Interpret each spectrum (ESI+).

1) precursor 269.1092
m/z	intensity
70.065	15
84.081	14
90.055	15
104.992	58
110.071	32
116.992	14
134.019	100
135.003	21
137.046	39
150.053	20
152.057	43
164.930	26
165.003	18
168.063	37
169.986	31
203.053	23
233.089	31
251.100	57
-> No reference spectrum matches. No confident formula. Losses from the precursor: H2O to 251.100, 2 H2O to 233.089. By mass alone: 90.055 C3H8NO2+, 84.081 C5H10N+, 70.065 C4H8N+. Retention time: 0.3 min.

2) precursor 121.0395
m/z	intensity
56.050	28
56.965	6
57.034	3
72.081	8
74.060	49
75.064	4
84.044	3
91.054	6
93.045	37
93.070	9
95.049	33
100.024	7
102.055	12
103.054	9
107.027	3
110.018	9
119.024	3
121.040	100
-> Tentative composition C6H5N2O+. Another ion of the same compound would help confirm this. Retention time: 0.4 min.

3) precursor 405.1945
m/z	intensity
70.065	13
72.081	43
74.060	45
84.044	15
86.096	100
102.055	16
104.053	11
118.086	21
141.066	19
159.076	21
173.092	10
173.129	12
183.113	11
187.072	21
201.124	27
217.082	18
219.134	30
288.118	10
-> C16H29N4O8+; most likely C16H28N4O8 as [M+H]+. No structure assigned. Class: Polypeptides. (p = 0.88). Retention time: 0.6 min.
Fragment ions: 70.065 C4H8N+; 72.081 C4H10N+; 74.060 C3H8NO+; 84.044 C4H6NO+; 86.096 C5H12N+; 102.055 C4H8NO2+; 118.086 C5H12NO2+; 141.066 C6H9N2O2+; 159.076 C6H11N2O3+; 173.092 C7H13N2O3+; 173.129 C8H17N2O2+; 183.113 C9H15N2O2+; 187.072 C7H11N2O4+; 201.124 C9H17N2O3+; 217.082 C8H13N2O5+; 219.134 C9H19N2O4+; 288.118 C11H18N3O6+

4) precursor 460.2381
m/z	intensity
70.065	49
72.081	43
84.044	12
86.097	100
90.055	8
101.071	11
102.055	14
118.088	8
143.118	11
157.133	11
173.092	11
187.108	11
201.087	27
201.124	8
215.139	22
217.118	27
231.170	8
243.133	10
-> C19H34N5O8+; most likely C19H33N5O8 as [M+H]+. No structure assigned. (p = 0.83). Retention time: 0.7 min.
Fragment ions: 70.065 C4H8N+; 72.081 C4H10N+; 84.044 C4H6NO+; 86.097 C5H12N+; 90.055 C3H8NO2+; 101.071 C4H9N2O+; 102.055 C4H8NO2+; 143.118 C7H15N2O+; 157.133 C8H17N2O+; 173.092 C7H13N2O3+; 187.108 C8H15N2O3+; 201.087 C8H13N2O4+; 201.124 C9H17N2O3+; 215.139 C10H19N2O3+; 217.118 C9H17N2O4+; 231.170 C11H23N2O3+; 243.133 C11H19N2O4+

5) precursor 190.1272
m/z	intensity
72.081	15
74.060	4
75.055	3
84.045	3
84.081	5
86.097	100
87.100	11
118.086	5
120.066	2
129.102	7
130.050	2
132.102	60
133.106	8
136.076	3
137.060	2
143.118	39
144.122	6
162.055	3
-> C8H17N2O3+; most likely C8H16N2O3 as [M+H]+. No structure assigned. Class: Carboxylic acids and derivatives. The selected precursor is its M+1 isotope peak. (p = 0.93). Retention time: 0.8 min.

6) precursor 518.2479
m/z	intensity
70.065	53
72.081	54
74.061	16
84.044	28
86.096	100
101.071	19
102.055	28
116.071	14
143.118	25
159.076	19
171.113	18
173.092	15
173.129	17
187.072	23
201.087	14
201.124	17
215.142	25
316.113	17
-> C21H36N5O10+; most likely C21H35N5O10 as [M+H]+. No structure assigned. (p = 0.70). Retention time: 1.1 min.
Fragment ions: 70.065 C4H8N+; 72.081 C4H10N+; 74.061 C3H8NO+; 84.044 C4H6NO+; 86.096 C5H12N+; 101.071 C4H9N2O+; 102.055 C4H8NO2+; 116.071 C5H10NO2+; 143.118 C7H15N2O+; 159.076 C6H11N2O3+; 171.113 C8H15N2O2+; 173.092 C7H13N2O3+; 173.129 C8H17N2O2+; 187.072 C7H11N2O4+; 201.087 C8H13N2O4+; 201.124 C9H17N2O3+; 215.142 C15H19O+; 316.113 C12H18N3O7+

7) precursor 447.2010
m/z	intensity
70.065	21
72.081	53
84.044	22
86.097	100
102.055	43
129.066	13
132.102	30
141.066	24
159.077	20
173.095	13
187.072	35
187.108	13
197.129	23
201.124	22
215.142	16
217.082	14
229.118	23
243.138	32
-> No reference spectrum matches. No confident formula. By mass alone: 102.055 C4H8NO2+, 86.097 C5H12N+, 84.044 C4H6NO+, 72.081 C4H10N+, 70.065 C4H8N+. Retention time: 1.3 min.

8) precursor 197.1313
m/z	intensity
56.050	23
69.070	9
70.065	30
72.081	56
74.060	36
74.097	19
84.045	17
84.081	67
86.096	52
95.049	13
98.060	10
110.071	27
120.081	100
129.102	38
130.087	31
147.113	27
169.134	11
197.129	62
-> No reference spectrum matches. No confident formula. By mass alone: 74.097 C4H12N+, 69.070 C5H9+. Retention time: 1.5 min.

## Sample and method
Organism or sample type: Mus musculus
Instrument: Q-Exactive
Preparation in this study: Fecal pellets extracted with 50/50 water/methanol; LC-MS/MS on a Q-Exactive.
Time: collection 13
Genotype: LDLR knockout
Medium: high-fat diet
Cage: 4
Treatment: room air control
Dose: 8 weeks
Extract: 50/50 water/methanol
Setting: On counter
Latitude and longitude as deposited: 32.84 N, 117.26 W
Material: feces
Data set: Mouse Fecal Metabolites
